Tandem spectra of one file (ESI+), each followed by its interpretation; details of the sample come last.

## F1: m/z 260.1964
(56.0496,27)
(67.0542,10)
(70.0651,16)
(84.0443,29)
(84.0806,1000) C5H10N+ (C7H16N2O3 lost)
(86.0963,93) C5H12N+ (C7H14N2O3 lost)
(101.1073,23)
(114.0662,13)
(129.1020,116) C6H13N2O+ (C6H13NO2 lost)
(130.0497,49) C5H8NO3+ (C7H18N2 lost)
(130.0863,26)
(147.0762,64) C5H11N2O3+ (C7H15N lost)
(147.1125,63) C6H15N2O2+ (C6H11NO lost)
(243.1700,66) C12H23N2O3+ (NH3 lost)
(260.1961,241) C12H26N3O3+ (precursor)
-> Tentatively H-Lys-Leu-OH, CC(C)CC(NC(=O)C(N)CCCCN)C(=O)O or a related isomer (C12H25N3O3, [M+H]+). (p = 0.57). Retention time: 70 s.
Ranked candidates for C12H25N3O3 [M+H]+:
  0.57 H-Lys-Leu-OH, CC(C)CC(NC(=O)C(N)CCCCN)C(=O)O
  0.04 Lysyl-Isoleucine, CCC(C)C(NC(=O)C(N)CCCCN)C(=O)O
  0.39 other

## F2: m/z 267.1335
(56.0496,15)
(57.0699,8)
(60.0444,48) C2H6NO+
(67.0542,54) C5H7+
(69.0698,19)
(70.0650,14)
(72.0442,18)
(74.0235,23)
(84.0806,694) C5H10N+ (C8H9NO4 lost)
(85.0646,64) C5H9O+ (C8H10N2O3 lost)
(86.0963,61) C5H12N+ (C8H7NO4 lost)
(96.0442,203) C5H6NO+ (C8H13NO3 lost)
(102.0913,32) C5H12NO+ (C8H7NO3 lost)
(110.0962,21)
(113.0597,10)
(120.0442,33) C7H6NO+ (C6H13NO3 lost)
(122.0598,17)
(122.0704,10)
(126.0911,92) C7H12NO+ (C6H7NO3 lost)
(128.1065,15)
(130.0651,7)
(130.0861,221) C6H12NO2+ (C7H7NO2 lost)
(136.0613,13)
(137.0452,8)
(137.1068,11)
(150.0548,165) C8H8NO2+ (C5H11NO2 lost)
(150.0769,42)
(151.0804,20)
(154.0865,27)
(154.0971,8)
(164.1072,8)
(172.0963,23)
(180.1013,9)
(225.1230,23)
(267.1332,1000) C13H19N2O4+ (precursor)
-> C13H19N2O4+; most likely C13H18N2O4 as [M+H]+. No structure assigned. Class: Carboxylic acids and derivatives. (p = 0.71). Retention time: 70 s.
Ranked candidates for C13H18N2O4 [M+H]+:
  0.12 CC(=O)NC(CCCCn1ccc(=O)cc1)C(=O)O (in silico)
  0.03 CC(=O)NC(CCCC[n+]1cccc(O)c1)C(=O)[O-] (in silico)
  0.85 other

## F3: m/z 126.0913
(53.0387,14)
(55.0180,7)
(55.0544,14)
(56.0497,38) C3H6N+ (C4H6O lost)
(68.0495,6)
(69.0333,27) C4H5O+ (C3H7N lost)
(70.0650,76) C4H8N+ (C3H4O lost)
(80.0494,26) C5H6N+ (C2H6O lost)
(81.0334,10)
(83.0603,20)
(84.0443,88) C4H6NO+ (C3H6 lost)
(84.0807,15)
(84.9598,11)
(96.0441,8)
(98.0599,438) C5H8NO+ (C2H4 lost)
(108.0112,428)
(108.0442,53)
(108.0554,12)
(108.9953,24)
(109.0277,6)
(109.0394,32)
(109.0759,26)
(110.0237,10)
(126.0912,1000) C7H12NO+ (precursor)
-> Best ion formula, uncertain: C7H12NO+. (p = 0.89). Retention time: 71 s.

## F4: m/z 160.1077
(55.0544,150) C4H7+ (C2H7N3O2 lost)
(56.0496,18)
(56.9424,29)
(57.0336,50) C3H5O+ (C3H9N3O lost)
(58.0652,53) C3H8N+ (C3H6N2O2 lost)
(59.0493,260) C3H7O+ (C3H7N3O lost)
(59.0730,41)
(60.0556,17)
(60.0809,317) C3H10N+ (C3H4N2O2 lost)
(68.0493,20)
(69.0334,92) C4H5O+ (C2H9N3O lost)
(70.0650,138) C4H8N+ (C2H6N2O2 lost)
(72.0806,19)
(72.9368,24)
(83.0490,100) C5H7O+ (CH7N3O lost)
(86.0599,261) C4H8NO+ (C2H6N2O lost)
(86.0963,30)
(96.0806,62)
(98.0598,988) C5H8NO+ (CH6N2O lost)
(100.0755,47) C5H10NO+ (CH4N2O lost)
(101.0595,975) C5H9O2+ (CH5N3 lost)
(105.0699,16)
(112.0756,42)
(113.9635,119)
(114.0548,64) C5H8NO2+ (CH6N2 lost)
(114.1275,156)
(115.0542,60)
(117.0571,33)
(118.0861,67) C5H12NO2+ (CH2N2 lost)
(124.0755,158)
(128.0818,32)
(131.9740,57)
(132.0805,86)
(142.0860,1000)
(142.1228,18)
(160.1081,326) C6H14N3O2+ (precursor)
-> C6H14N3O2+; most likely C6H13N3O2 as [M+H]+. No structure assigned. (p = 0.96). Retention time: 73 s.
Ranked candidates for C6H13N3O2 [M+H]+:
  0.14 delta-guanidinovaleric acid, N=C(N)NCCCCC(=O)O
  0.86 other

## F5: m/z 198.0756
(55.0181,36) C3H3O+ (C6H9NO3 lost)
(55.0544,24) C4H7+ (C5H5NO4 lost)
(70.0650,255) C4H8N+ (C5H4O4 lost)
(79.0541,21) C6H7+ (C3H5NO4 lost)
(81.0698,31) C6H9+ (C3H3NO4 lost)
(82.0649,22) C5H8N+ (C4H4O4 lost)
(84.0805,19) C5H10N+ (C4H2O4 lost)
(87.0439,78) C4H7O2+ (C5H5NO2 lost)
(95.0601,21)
(96.0442,23) C5H6NO+ (C4H6O3 lost)
(96.0805,23) C6H10N+ (C3H2O4 lost)
(106.0649,29) C7H8N+ (C2H4O4 lost)
(108.0441,43) C6H6NO+ (C3H6O3 lost)
(110.0711,289)
(112.0390,94) C5H6NO2+ (C4H6O2 lost)
(114.0547,62) C5H8NO2+ (C4H4O2 lost)
(114.0661,50)
(116.0704,59) C5H10NO2+ (C4H2O2 lost)
(124.0755,105) C7H10NO+ (C2H2O3 lost)
(125.0596,28) C7H9O2+ (C2H3NO2 lost)
(126.0548,119) C6H8NO2+ (C3H4O2 lost)
(128.0173,27)
(134.0599,88) C8H8NO+ (CH2O2 + H2O lost)
(136.0390,44) C7H6NO2+ (C2H6O2 lost)
(136.0756,29) C8H10NO+ (CH2O3 lost)
(138.0547,48) C7H8NO2+ (C2H4O2 lost)
(152.0703,345) C8H10NO2+ (CH2O2 lost)
(152.0816,94)
(152.1067,28)
(154.0495,111) C7H8NO3+ (C2H4O lost)
(156.0766,78)
(162.0546,40) C9H8NO2+ (2 H2O lost)
(167.0759,29)
(170.0810,119) C8H12NO3+ (CO lost)
(180.0645,111) C9H10NO3+ (H2O lost)
(198.0756,1000) C9H12NO4+ (precursor)
-> Tentatively Succinyl-L-proline, O=C(O)CCC(=O)N1CCCC1C(=O)O or a related isomer (C9H13NO5, [M+H-H2O]+). (p = 0.51). Retention time: 73 s.
Ranked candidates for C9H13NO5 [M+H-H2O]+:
  0.49 Succinyl-L-proline, O=C(O)CCC(=O)N1CCCC1C(=O)O
  0.51 other

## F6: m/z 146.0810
(55.0544,12)
(60.0557,14)
(69.0334,20)
(72.0806,51) C4H10N+ (C2H2O3 lost)
(85.0886,14)
(86.0598,1000) C4H8NO+ (C2H4O2 lost)
(87.0439,140) C4H7O2+ (C2H5NO lost)
(100.0214,14)
(100.0756,25)
(100.1119,677)
(104.0704,35)
(118.0650,17)
(128.0704,18)
(146.0809,12) C6H12NO3+ (precursor)
-> Tentatively 4-acetamidobutanoate, CC(=O)NCCCC(=O)O (C6H11NO3, [M+H]+). Class: Carboxylic acids and derivatives. (p = 0.65). Retention time: 74 s.
Ranked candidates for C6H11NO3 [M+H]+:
  0.65 4-acetamidobutanoate, CC(=O)NCCCC(=O)O
  0.35 other

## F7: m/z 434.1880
(58.0652,48) C3H8N+
(68.0494,16) C4H6N+
(70.0650,96) C4H8N+
(72.0806,245) C4H10N+
(74.0057,29) C2H4NS+
(75.0916,17) C3H11N2+
(76.0213,18) C2H6NS+
(84.0441,20) C4H6NO+
(84.0806,93) C5H10N+
(86.0962,31) C5H12N+
(98.0960,21) C6H12N+
(99.0551,34) C4H7N2O+
(107.9936,43) C2H6NS2+
(110.0961,34) C7H12N+
(112.0391,90) C5H6NO2+
(112.1118,75) C7H14N+
(127.0864,254) C6H11N2O+
(129.1386,23) C7H17N2+
(141.1022,22) C7H13N2O+
(146.0266,20) C5H8NO2S+
(151.0861,34) C8H11N2O+
(153.1020,17) C8H13N2O+
(159.0584,54) C6H11N2OS+
(169.0968,228) C8H13N2O2+
(183.1119,31) C9H15N2O2+
(201.0690,143)
(215.0845,17)
(235.0559,18) C8H15N2O2S2+ (C9H17N3O2 lost)
(240.1697,30) C12H22N3O2+ (C5H10N2O2S2 lost)
(257.1968,25) C12H25N4O2+ (C5H7NO2S2 lost)
(272.1424,17) C12H22N3O2S+ (C5H10N2O2S lost)
(306.1288,22) C12H24N3O2S2+ (C5H8N2O2 lost)
(323.1561,46) C12H27N4O2S2+ (C5H5NO2 lost)
(392.1779,26) C15H30N5O3S2+ (C2H2O lost)
(416.1797,35)
(434.1879,1000) C17H32N5O4S2+ (precursor)
-> C17H32N5O4S2+; most likely C17H31N5O4S2 as [M+H]+. No structure assigned. (p = 0.84). Retention time: 74 s.

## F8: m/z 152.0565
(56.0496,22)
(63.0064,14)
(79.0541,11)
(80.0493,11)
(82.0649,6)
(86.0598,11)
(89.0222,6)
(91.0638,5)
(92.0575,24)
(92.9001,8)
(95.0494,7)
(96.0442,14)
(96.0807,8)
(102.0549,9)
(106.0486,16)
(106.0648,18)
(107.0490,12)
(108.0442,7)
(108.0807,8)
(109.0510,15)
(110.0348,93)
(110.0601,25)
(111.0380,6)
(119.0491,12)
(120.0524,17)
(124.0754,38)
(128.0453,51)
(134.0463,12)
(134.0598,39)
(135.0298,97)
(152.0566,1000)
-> Ion formula C5H6N5O+; adduct and structure open. Retention time: 76 s.

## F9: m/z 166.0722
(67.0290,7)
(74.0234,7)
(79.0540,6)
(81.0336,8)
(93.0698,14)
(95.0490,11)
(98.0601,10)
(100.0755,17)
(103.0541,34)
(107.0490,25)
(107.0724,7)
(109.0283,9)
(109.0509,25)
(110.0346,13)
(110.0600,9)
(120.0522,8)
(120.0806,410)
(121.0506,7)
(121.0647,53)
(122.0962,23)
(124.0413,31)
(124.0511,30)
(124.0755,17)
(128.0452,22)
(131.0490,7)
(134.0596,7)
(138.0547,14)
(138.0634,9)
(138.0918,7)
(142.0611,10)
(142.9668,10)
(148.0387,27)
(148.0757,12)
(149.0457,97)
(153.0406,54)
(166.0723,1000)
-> Ion formula C6H8N5O+; adduct and structure open. Retention time: 76 s.

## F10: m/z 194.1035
(55.0292,14)
(57.0449,11)
(58.0651,15)
(69.0336,7)
(70.0650,9)
(76.0391,9)
(96.0553,16)
(98.0599,14)
(107.0489,12)
(110.0350,35) C4H4N3O+ (C4H8N2 lost)
(113.1073,14)
(114.1103,8)
(120.0803,11)
(121.0503,7)
(124.0504,216) C5H6N3O+ (C3H6N2 lost)
(126.0546,7)
(128.0451,27)
(130.0505,7)
(130.0851,7)
(135.0440,68)
(136.0736,6)
(138.0540,9)
(142.0611,48)
(148.0754,21)
(149.0458,103) C6H5N4O+ (C2H7N lost)
(150.0543,12)
(151.0973,15)
(152.0708,8)
(153.0405,12)
(153.0657,15)
(165.0643,21)
(166.0722,440) C6H8N5O+ (C2H4 lost)
(167.0561,314)
(176.0703,8)
(179.0797,19)
(194.1032,1000) C8H12N5O+ (precursor)
-> Best ion formula, uncertain: C8H12N5O+. The call may need more than this one scan. (p = 0.84). Retention time: 77 s.
Ranked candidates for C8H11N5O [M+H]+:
  0.17 2-(dimethylamino)-3-methyl-7H-purin-6-one, CN(C)c1nc(=O)c2[nH]cnc2n1C
  0.10 CN(C)c1nc(O)c2c(ncn2C)n1
  0.07 2-(dimethylamino)-9-methyl-1H-purin-6-one, CN(C)c1nc2c(ncn2C)c(=O)[nH]1
  0.66 other

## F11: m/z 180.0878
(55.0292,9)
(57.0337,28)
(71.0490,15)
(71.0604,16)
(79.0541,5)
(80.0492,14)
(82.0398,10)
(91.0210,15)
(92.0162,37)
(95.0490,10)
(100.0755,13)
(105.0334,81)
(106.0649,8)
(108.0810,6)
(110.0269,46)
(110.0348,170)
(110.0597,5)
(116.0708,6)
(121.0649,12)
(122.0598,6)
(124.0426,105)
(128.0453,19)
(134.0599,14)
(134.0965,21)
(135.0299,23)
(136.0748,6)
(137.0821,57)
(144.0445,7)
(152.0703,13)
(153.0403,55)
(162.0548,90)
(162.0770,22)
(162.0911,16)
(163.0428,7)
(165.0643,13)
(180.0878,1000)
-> Tentatively CN(C)c1nc2nc[nH]c2c(=O)[nH]1 (C7H9N5O, [M+H]+). Retention time: 79 s.

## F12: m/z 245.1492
(58.0653,17)
(65.0385,11)
(67.0543,10)
(68.0494,64) C4H6N+ (C7H15NO4 lost)
(69.0698,47) C5H9+ (C6H12N2O4 lost)
(70.0650,113) C4H8N+ (C7H13NO4 lost)
(71.0490,13)
(72.0806,14)
(81.0334,12)
(84.0443,29)
(84.0806,78) C5H10N+ (C6H11NO4 lost)
(86.0599,261) C4H8NO+ (C7H13NO3 lost)
(86.0962,775) C5H12N+ (C6H9NO4 lost)
(95.0488,12)
(98.0596,33)
(100.0752,33)
(112.0753,13)
(112.1118,10)
(114.0546,16)
(114.0914,12)
(115.0864,14)
(116.0701,41) C5H10NO2+ (C6H11NO2 lost)
(117.0545,10)
(121.0282,13)
(125.0706,21)
(128.0704,12)
(130.0860,18)
(132.0653,1000) C5H10NO3+ (C6H11NO lost)
(140.0702,14)
(140.1070,10)
(144.0647,10)
(181.0970,77) C9H13N2O2+ (C2H8O2 lost)
(182.0812,26)
(209.0557,15)
(227.1030,25)
(245.1476,203) C11H21N2O4+ (precursor)
-> Tentatively CC(C)CC(N)C(=O)N1CC(O)CC1C(=O)O or a related isomer (C11H20N2O4, [M+H]+). (p = 0.68). Retention time: 81 s.
Ranked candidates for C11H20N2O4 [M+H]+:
  0.68 CC(C)CC(N)C(=O)N1CC(O)CC1C(=O)O
  0.13 isoleucyl-hydroxyproline, CCC(C)C(N)C(=O)N1CC(O)CC1C(=O)O
  0.19 other

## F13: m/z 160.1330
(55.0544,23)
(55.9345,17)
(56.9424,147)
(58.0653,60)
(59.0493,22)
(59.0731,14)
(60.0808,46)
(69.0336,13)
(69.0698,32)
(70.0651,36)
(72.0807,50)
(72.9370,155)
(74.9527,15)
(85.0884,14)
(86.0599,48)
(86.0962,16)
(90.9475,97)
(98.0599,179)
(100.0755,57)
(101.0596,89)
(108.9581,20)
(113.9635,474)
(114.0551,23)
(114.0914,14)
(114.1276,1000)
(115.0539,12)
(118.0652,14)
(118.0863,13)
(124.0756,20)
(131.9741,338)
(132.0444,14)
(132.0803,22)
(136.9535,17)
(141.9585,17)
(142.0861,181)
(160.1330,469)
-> Ion formula C8H18NO2+; adduct and structure open. Retention time: 93 s.

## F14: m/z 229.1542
(58.0652,39) C3H8N+ (C8H13NO3 lost)
(60.0809,52) C3H10N+ (C8H11NO3 lost)
(67.0540,18)
(70.0650,469) C4H8N+ (C7H13NO3 lost)
(72.0806,38) C4H10N+ (C7H11NO3 lost)
(79.0539,20)
(82.0648,90) C5H8N+ (C6H13NO3 lost)
(84.0442,28) C4H6NO+ (C7H15NO2 lost)
(84.0806,229) C5H10N+ (C6H11NO3 lost)
(86.0599,91) C4H8NO+ (C7H13NO2 lost)
(86.0961,33) C5H12N+ (C6H9NO3 lost)
(95.0492,15)
(98.0597,23) C5H8NO+ (C6H13NO2 lost)
(100.0755,20)
(111.0552,33) C5H7N2O+ (C6H14O2 lost)
(112.0757,21)
(114.0548,145) C5H8NO2+ (C6H13NO lost)
(114.0661,25)
(114.0912,43) C6H12NO+ (C5H9NO2 lost)
(116.0704,222) C5H10NO2+ (C6H11NO lost)
(116.9659,22)
(124.0754,79) C7H10NO+ (C4H11NO2 lost)
(128.0703,15)
(140.0419,19)
(141.1019,16)
(142.0860,231) C7H12NO2+ (C4H9NO lost)
(144.9611,34)
(170.0804,23) C8H12NO3+ (C3H9N lost)
(183.0758,66)
(183.1130,28) C9H15N2O2+ (C2H6O lost)
(184.0965,403) C9H14NO3+ (C2H7N lost)
(187.1074,28) C8H15N2O3+ (C3H6 lost)
(211.1068,34)
(212.0913,532)
(212.1272,34) C11H18NO3+ (NH3 lost)
(229.1541,1000) C11H21N2O3+ (precursor)
-> C11H21N2O3+; most likely C11H20N2O3 as [M+H]+. No structure assigned. (p = 0.94). Retention time: 93 s.
Ranked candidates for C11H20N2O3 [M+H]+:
  0.10 1-(6-aminohexanoyl)pyrrolidine-2-carboxylic acid, NCCCCCC(=O)N1CCCC1C(=O)O (in silico)
  0.90 other

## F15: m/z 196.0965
(61.0108,68)
(70.0649,33) C4H8N+ (C6H6O3 lost)
(71.0489,45) C4H7O+ (C6H7NO2 lost)
(73.0283,19)
(79.0540,28) C6H7+ (C4H7NO3 lost)
(80.0493,69) C5H6N+ (C5H8O3 lost)
(87.0438,33) C4H7O2+ (C6H7NO lost)
(88.0391,50) C3H6NO2+ (C7H8O lost)
(89.0597,66) C4H9O2+ (C6H5NO lost)
(94.0648,32) C6H8N+ (C4H6O3 lost)
(95.0488,27) C6H7O+ (C4H7NO2 lost)
(96.0442,43) C5H6NO+ (C5H8O2 lost)
(102.0371,88)
(105.0696,44) C8H9+ (C2H5NO3 lost)
(106.0649,19)
(108.0444,147) C6H6NO+ (C4H8O2 lost)
(108.0807,19)
(110.0597,47) C6H8NO+ (C4H6O2 lost)
(117.0572,44)
(119.0485,19)
(121.0283,456) C7H5O2+ (C3H9NO lost)
(122.0597,43) C7H8NO+ (C3H6O2 lost)
(124.0758,109) C7H10NO+ (C3H4O2 lost)
(126.0218,219)
(132.0810,20)
(136.0757,81) C8H10NO+ (C2H4O2 lost)
(137.0599,31) C8H9O2+ (C2H5NO lost)
(148.0419,30)
(150.0544,75) C8H8NO2+ (C2H6O lost)
(150.0908,77) C9H12NO+ (CH2O2 lost)
(151.0620,36)
(154.0607,42)
(168.0648,33) C8H10NO3+ (C2H4 lost)
(168.1016,592) C9H14NO2+ (CO lost)
(178.0856,85) C10H12NO2+ (H2O lost)
(196.0965,1000) C10H14NO3+ (precursor)
-> C10H14NO3+; most likely C10H13NO3 as [M+H]+. No structure assigned. (p = 0.85). Retention time: 93 s.
Ranked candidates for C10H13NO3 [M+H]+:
  0.15 N-Acetyldopamine, CC(=O)NCCc1ccc(O)c(O)c1
  0.85 other

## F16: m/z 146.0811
(53.0024,52) C3HO+ (C3H11NO2 lost)
(53.9977,13)
(55.0544,12)
(58.0652,27)
(69.0332,12)
(70.0653,12)
(71.0491,629) C4H7O+ (C2H5NO2 lost)
(72.0443,75) C3H6NO+ (C3H6O2 lost)
(72.0806,234) C4H10N+ (C2H2O3 lost)
(76.0392,1000) C2H6NO2+ (C4H6O lost)
(84.0806,19)
(85.0883,12)
(86.0599,330) C4H8NO+ (C2H4O2 lost)
(86.0963,18)
(87.0439,39)
(100.0213,45)
(100.0391,14)
(100.0756,203) C5H10NO+ (CH2O2 lost)
(100.1119,490)
(110.0601,18)
(112.1118,33)
(115.0250,36)
(118.0650,179)
(121.9658,12)
(123.9645,18)
(128.0333,24)
(128.0497,83)
(128.0703,311) C6H10NO2+ (H2O lost)
(129.1384,39)
(131.9093,15)
(146.0802,34) C6H12NO3+ (precursor)
-> Tentatively N-Isobutyrylglycine, CC(C)C(=O)NCC(=O)O (C6H11NO3, [M+H]+). Class: Carboxylic acids and derivatives. (p = 0.65). Retention time: 98 s.
Ranked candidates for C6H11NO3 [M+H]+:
  0.65 N-Isobutyrylglycine, CC(C)C(=O)NCC(=O)O
  0.11 N-butyrylglycine, CCCC(=O)NCC(=O)O
  0.24 other

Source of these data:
Species: Mus musculus
Instrument: Q Exactive
Study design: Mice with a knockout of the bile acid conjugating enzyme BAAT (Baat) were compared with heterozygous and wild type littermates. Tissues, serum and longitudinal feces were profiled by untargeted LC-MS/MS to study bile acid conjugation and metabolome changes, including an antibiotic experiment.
Genotype: heterozygous Baat knockout
Extract: 70% methanol
Material: feces
Project: BAAT knockout mouse metabolome
